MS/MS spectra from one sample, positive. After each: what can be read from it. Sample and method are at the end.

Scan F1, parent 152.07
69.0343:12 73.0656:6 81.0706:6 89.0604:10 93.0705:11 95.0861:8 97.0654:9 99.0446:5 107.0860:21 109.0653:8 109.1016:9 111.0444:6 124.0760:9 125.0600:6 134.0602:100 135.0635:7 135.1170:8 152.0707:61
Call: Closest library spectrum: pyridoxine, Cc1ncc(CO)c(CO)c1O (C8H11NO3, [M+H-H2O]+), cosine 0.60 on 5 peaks; too weak to name it. Formula: undetermined. Small ions: 111.0444 C6H7O2+, 109.0653 C7H9O+, 99.0446 C5H7O2+, 97.0654 C6H9O+, 93.0705 C7H9+, 89.0604 C4H9O2+, 81.0706 C6H9+, 73.0656 C4H9O+, 69.0343 C4H5O+. Elutes at 4.4 min.

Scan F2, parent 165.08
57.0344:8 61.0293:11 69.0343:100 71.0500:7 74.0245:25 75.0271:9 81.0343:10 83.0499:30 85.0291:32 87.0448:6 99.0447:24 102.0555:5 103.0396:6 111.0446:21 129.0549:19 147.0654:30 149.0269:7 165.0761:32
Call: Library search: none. Formula: undetermined. Small ions: 111.0446 C6H7O2+, 99.0447 C5H7O2+, 71.0500 C4H7O+, 57.0344 C3H5O+. Elutes at 4.4 min.

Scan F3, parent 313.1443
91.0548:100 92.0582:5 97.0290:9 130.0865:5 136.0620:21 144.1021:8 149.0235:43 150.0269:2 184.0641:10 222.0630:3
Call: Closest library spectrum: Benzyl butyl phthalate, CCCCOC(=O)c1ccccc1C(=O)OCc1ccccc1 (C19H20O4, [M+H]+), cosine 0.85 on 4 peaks; too weak to name it. Formula: undetermined. Small ions: 97.0290 C5H5O2+, 91.0548 C7H7+. Elutes at 4.5 min.

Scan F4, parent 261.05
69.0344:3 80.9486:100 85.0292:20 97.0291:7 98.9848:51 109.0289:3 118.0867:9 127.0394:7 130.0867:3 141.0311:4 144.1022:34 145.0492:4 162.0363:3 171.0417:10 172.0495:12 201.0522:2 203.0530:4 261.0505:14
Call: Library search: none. Formula: undetermined. Small ions: 127.0394 C6H7O3+, 97.0291 C5H5O2+, 85.0292 C4H5O2+. Elutes at 4.5 min.

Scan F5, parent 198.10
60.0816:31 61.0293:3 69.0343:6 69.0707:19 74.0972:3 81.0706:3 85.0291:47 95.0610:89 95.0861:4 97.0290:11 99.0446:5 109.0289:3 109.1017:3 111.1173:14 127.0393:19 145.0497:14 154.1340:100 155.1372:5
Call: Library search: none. Formula: undetermined. Small ions: 95.0610 C5H7N2+, 69.0707 C5H9+, 60.0816 C3H10N+. Elutes at 4.5 min.

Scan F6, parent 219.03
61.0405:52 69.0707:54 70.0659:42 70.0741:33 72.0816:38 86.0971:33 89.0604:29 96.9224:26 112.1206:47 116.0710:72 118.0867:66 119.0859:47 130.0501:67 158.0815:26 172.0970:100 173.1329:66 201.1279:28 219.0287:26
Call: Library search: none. Formula: undetermined. Small ions: 130.0501 C5H8NO3+, 70.0659 C4H8N+. Elutes at 4.5 min.

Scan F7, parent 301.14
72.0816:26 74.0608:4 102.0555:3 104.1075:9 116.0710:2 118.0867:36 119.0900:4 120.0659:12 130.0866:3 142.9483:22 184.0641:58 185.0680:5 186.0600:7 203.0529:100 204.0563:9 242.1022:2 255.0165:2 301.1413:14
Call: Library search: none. Formula: undetermined. Small ions: 120.0659 C4H10NO3+, 118.0867 C5H12NO2+, 104.1075 C5H14NO+, 72.0816 C4H10N+. Elutes at 4.5 min.

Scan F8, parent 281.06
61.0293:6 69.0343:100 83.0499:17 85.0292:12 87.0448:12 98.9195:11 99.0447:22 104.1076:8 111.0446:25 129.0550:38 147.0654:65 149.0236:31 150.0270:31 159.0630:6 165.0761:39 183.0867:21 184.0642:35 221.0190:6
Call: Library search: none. Formula: undetermined. Small ions: 111.0446 C6H7O2+, 99.0447 C5H7O2+, 87.0448 C4H7O2+, 85.0292 C4H5O2+, 83.0499 C5H7O+, 69.0343 C4H5O+, 61.0293 C2H5O2+. Elutes at 4.5 min.

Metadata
Sample origin: Aspergillus aculeatus
Acquired on: Q Exactive
Data set: FAC-MS A terreus
